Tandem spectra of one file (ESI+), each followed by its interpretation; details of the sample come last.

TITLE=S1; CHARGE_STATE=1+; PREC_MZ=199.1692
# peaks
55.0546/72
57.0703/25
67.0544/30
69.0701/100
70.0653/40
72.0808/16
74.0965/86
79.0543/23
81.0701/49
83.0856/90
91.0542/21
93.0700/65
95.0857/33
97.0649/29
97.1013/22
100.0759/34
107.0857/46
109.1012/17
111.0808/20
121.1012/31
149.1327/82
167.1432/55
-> Precursor loses CH4O to 167.1432. By mass alone: 167.1432 C11H19O+, 111.0808 C7H11O+, 109.1012 C8H13+, 97.1013 C7H13+, 97.0649 C6H9O+, 95.0857 C7H11+, 83.0856 C6H11+, 81.0701 C6H9+, 69.0701 C5H9+, 67.0544 C5H7+, 57.0703 C4H9+, 55.0546 C4H7+. RT = 210 s

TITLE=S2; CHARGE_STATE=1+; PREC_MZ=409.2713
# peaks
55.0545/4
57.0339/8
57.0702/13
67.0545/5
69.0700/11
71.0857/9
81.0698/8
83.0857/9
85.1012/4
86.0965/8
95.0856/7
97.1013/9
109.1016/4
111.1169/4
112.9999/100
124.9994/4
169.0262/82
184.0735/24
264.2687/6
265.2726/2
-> C20H42O6P+; most likely C20H41O6P as [M+H]+. No structure assigned. A better scan would help confirm this. RT = 210 s.
Structure candidates for C20H41O6P [M+H]+, most likely first: 14% CCCCCCCCCCCCCCCC1OCC(COP(=O)(O)OC)O1 (in silico); 86% something else
Fragment ions: 169.0262 C4H10O5P+; 124.9994 C2H6O4P+; 112.9999 CH6O4P+; 111.1169 C8H15+; 97.1013 C7H13+; 95.0856 C7H11+; 85.1012 C6H13+; 83.0857 C6H11+; 81.0698 C6H9+; 71.0857 C5H11+; 69.0700 C5H9+; 67.0545 C5H7+; 57.0702 C4H9+; 57.0339 C3H5O+; 55.0545 C4H7+

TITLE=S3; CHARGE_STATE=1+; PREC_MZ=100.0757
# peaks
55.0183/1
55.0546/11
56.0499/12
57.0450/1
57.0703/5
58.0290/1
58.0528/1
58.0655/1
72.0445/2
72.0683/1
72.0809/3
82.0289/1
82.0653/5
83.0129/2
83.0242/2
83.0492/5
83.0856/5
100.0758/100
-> C5H10NO+; most likely C5H9NO as [M+H]+. No structure assigned. RT = 210 s.
Fragment ions: 100.0758 precursor; 83.0492 C5H7O+ (NH3 lost); 82.0653 C5H8N+ (H2O lost); 72.0809 C4H10N+ (CO lost); 72.0445 C3H6NO+ (C2H4 lost); 58.0655 C3H8N+ (C2H2O lost); 58.0290 C2H4NO+ (C3H6 lost); 57.0703 C4H9+ (HNCO lost); 56.0499 C3H6N+ (C2H4O lost); 55.0546 C4H7+ (CH3NO lost); 55.0183 C3H3O+ (C2H7N lost)

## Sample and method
Organism or sample type: Mus musculus
Instrument: Q Exactive
Material: large intestine tissue
Time: 12 days post infection
Method: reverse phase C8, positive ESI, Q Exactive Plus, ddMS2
Health: healthy
Treatment: uninfected control
Setting: 7.5 cm from anus
Dataset: Mice GIMap Large-Intestine Positive
